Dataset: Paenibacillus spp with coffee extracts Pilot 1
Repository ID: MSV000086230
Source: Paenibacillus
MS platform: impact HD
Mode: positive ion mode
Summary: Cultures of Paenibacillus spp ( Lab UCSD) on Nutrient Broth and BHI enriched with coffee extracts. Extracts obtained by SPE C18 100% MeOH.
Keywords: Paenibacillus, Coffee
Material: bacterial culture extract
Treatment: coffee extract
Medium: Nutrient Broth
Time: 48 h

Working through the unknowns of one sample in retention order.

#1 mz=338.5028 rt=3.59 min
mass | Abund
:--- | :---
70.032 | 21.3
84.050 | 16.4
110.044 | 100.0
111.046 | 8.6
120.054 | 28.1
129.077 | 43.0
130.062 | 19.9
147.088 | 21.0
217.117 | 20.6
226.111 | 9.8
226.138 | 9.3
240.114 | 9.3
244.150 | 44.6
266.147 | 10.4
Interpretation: Unassigned.

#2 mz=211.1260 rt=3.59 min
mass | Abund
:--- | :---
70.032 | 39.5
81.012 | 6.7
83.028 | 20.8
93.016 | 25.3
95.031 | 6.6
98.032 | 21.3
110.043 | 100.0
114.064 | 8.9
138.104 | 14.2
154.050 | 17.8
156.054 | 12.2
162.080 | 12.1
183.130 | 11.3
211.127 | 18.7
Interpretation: Precursor loses CO to 183.130.

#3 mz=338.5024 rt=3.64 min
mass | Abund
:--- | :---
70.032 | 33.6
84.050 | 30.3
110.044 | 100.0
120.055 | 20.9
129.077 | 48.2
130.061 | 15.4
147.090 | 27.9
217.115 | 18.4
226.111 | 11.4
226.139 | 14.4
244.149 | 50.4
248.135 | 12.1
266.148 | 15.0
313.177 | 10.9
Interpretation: Unassigned.

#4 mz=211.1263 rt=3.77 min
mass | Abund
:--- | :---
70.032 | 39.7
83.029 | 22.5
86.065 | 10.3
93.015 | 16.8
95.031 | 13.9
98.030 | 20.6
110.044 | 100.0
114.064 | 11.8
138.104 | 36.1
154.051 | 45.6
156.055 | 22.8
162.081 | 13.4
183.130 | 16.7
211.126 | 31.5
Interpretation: Precursor loses CO to 183.130.

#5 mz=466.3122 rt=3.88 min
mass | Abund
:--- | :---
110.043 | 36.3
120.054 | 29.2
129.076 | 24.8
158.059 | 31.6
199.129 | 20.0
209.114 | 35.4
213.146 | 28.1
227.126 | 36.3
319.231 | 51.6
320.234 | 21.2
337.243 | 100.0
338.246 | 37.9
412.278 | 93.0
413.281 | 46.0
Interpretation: Precursor loses 3 H2O to 412.278.

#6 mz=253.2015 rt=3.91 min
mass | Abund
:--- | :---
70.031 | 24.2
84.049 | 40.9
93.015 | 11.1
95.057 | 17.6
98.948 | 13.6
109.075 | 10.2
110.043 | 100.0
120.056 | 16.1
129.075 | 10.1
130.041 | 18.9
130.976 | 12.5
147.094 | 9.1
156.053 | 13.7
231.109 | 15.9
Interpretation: No annotation.

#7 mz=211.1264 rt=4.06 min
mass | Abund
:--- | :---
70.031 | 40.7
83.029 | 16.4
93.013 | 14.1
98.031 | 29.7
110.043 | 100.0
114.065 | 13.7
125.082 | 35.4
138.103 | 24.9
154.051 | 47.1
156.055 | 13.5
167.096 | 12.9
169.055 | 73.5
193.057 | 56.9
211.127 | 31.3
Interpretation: No confident match or formula.

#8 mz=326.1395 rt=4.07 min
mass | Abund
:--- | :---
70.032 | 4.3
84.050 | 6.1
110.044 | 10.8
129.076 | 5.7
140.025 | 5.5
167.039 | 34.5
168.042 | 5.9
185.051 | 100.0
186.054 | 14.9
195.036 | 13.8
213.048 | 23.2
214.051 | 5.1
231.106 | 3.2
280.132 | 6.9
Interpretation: Best ion formula, uncertain: C19H20NO4+. This scan alone may not settle the call. Some main peaks are unassigned, so the spectrum may be mixed.

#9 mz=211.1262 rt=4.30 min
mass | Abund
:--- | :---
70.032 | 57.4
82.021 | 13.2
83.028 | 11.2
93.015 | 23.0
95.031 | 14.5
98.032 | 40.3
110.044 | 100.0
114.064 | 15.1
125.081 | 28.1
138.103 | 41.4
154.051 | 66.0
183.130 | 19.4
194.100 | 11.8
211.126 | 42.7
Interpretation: Precursor loses NH3 to 194.100.

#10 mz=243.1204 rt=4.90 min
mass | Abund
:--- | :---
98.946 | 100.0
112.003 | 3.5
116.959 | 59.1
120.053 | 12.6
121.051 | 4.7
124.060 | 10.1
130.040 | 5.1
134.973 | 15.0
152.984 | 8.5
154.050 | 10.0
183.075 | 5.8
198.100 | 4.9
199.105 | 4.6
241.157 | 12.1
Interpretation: Unassigned.

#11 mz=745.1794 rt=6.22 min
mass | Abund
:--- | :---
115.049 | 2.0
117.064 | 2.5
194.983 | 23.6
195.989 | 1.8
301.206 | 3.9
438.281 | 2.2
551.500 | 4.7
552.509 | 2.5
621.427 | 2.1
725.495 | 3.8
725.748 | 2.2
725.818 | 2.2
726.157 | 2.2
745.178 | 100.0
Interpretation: No confident match or formula.

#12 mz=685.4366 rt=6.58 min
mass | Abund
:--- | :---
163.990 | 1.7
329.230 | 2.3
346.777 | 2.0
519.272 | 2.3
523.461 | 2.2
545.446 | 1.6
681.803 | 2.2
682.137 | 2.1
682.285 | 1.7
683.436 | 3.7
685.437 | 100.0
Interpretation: Best ion formula, uncertain: C42H63NaO4P+. This ion alone may not settle the call.

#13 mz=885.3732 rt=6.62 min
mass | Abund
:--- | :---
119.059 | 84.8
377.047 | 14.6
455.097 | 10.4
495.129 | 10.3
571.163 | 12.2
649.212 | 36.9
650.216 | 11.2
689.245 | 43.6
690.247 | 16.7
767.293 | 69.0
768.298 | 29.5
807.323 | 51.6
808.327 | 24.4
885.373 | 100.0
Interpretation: Best ion formula, uncertain: C42H61O20+. This ion alone may not settle the call.

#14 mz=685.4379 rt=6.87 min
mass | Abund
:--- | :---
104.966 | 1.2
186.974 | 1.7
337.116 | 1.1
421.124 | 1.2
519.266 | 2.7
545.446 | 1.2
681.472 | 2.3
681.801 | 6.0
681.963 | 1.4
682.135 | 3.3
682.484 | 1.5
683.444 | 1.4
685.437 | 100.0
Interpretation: Best ion formula, uncertain: C42H63NaO4P+. This ion alone may not settle the call.

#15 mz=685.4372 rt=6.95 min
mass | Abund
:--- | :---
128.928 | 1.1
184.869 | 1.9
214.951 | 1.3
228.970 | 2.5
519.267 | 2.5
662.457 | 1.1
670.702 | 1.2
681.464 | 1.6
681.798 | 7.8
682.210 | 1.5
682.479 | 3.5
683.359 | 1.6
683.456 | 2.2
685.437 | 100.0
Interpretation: The ion is C42H63NaO4P+. This ion alone may not settle the call.

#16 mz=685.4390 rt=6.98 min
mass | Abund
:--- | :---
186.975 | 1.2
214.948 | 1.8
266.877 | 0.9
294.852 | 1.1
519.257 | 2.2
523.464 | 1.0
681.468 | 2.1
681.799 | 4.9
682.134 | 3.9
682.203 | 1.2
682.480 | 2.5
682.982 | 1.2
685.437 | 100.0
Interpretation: Best ion formula, uncertain: C42H63NaO4P+. This ion alone may not settle the call.

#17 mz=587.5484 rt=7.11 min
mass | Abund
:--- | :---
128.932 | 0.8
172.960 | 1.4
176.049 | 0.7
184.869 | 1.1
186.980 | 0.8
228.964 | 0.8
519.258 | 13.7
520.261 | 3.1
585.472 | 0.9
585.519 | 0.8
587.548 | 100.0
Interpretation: Reads as inorganic or metal-containing ion. This scan alone may not settle the call. Estimated probability 0.78.

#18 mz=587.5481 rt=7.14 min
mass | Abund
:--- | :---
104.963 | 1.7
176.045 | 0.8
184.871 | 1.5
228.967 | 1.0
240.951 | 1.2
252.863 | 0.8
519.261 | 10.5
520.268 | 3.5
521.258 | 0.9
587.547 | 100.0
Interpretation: Reads as inorganic or metal-containing ion. This scan alone may not settle the call. Estimated probability 0.78.

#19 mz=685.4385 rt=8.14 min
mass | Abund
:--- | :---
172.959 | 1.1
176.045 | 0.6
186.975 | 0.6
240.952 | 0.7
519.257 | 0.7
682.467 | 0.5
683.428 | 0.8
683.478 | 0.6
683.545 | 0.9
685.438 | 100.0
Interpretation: Best ion formula, uncertain: C42H63NaO4P+. This ion alone may not settle the call.

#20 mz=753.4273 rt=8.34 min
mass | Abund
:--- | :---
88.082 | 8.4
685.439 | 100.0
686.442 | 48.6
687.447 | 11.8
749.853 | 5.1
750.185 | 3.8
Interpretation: Formula candidates: C40H67O9P2+ (score 0.10, explains 58%).

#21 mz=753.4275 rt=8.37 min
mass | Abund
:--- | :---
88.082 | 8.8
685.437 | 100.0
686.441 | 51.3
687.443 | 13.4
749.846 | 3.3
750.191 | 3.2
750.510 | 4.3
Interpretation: Formula candidates: C40H67O9P2+ (score 0.12, explains 60%).

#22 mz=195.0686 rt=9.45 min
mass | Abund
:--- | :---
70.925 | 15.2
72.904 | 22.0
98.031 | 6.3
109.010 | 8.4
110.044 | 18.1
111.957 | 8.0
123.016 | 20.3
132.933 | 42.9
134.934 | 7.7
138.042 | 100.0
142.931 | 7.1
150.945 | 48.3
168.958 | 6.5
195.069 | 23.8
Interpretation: Reads as inorganic or metal-containing ion. Estimated probability 0.80.

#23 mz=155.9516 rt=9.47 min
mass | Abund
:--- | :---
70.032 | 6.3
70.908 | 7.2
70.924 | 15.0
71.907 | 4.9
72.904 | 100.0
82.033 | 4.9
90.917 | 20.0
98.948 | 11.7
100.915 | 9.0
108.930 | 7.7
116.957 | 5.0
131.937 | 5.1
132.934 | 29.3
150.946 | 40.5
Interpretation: Reads as inorganic or metal-containing ion. Estimated probability 0.80.

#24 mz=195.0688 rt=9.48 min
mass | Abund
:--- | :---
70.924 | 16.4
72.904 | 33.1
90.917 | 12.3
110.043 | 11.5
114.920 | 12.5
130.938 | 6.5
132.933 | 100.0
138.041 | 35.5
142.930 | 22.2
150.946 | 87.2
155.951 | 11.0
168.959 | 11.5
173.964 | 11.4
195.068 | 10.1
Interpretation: Reads as inorganic or metal-containing ion. Estimated probability 0.80.

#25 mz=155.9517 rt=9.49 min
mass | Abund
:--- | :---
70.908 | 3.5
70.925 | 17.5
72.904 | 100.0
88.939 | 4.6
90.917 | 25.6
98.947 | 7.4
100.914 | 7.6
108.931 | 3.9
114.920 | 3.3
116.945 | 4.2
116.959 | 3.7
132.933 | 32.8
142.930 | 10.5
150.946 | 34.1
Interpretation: Reads as inorganic or metal-containing ion. Estimated probability 0.80.

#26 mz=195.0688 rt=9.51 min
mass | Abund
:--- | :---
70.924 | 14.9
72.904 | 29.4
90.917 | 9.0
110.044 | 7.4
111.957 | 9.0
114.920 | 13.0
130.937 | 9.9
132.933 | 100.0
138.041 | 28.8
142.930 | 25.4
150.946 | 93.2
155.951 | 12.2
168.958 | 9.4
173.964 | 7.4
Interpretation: Reads as inorganic or metal-containing ion. Estimated probability 0.80.

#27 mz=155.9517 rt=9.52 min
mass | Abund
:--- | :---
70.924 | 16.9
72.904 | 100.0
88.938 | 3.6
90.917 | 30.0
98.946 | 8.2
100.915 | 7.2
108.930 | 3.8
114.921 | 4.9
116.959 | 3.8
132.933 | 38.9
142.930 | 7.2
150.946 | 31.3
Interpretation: Reads as inorganic or metal-containing ion. Estimated probability 0.80.

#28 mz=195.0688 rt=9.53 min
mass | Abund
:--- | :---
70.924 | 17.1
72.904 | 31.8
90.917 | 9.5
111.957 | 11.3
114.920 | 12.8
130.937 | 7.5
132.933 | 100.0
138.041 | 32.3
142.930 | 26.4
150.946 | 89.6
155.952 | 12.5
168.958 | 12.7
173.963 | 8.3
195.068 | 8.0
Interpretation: Reads as inorganic or metal-containing ion. Estimated probability 0.80.

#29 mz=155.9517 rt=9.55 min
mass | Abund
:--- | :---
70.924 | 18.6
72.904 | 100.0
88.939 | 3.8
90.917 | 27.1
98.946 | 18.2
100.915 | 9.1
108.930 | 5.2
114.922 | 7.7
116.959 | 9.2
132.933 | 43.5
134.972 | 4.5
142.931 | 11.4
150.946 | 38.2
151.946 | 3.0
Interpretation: Reads as inorganic or metal-containing ion. Estimated probability 0.80.
